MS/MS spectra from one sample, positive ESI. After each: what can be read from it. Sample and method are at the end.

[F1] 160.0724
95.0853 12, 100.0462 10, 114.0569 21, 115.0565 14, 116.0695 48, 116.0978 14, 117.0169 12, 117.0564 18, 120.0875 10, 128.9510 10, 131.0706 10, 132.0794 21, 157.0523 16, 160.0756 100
Fragments with one fitting formula: 95.0853 C7H11+. Retention 52 s.

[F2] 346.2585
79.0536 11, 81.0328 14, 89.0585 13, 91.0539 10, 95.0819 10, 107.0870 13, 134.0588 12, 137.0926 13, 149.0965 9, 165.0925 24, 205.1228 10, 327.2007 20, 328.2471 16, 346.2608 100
Neutral losses: H2O to 328.2471. Fragments with one fitting formula: 91.0539 C7H7+, 79.0536 C6H7+. Retention 98 s.

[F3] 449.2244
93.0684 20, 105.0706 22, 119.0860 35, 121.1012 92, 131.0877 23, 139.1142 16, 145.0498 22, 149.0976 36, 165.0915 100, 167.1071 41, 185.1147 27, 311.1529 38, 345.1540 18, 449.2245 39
Fragments with one fitting formula: 121.1012 C9H13+. Retention 135 s.

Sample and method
Source: Citrus sinensis
Instrument: maXis 4G
Preparation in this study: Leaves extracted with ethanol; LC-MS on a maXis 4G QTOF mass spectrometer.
Run details: extract: ethanol; method: maXis 4G LC-MS; material: leaf
Dataset: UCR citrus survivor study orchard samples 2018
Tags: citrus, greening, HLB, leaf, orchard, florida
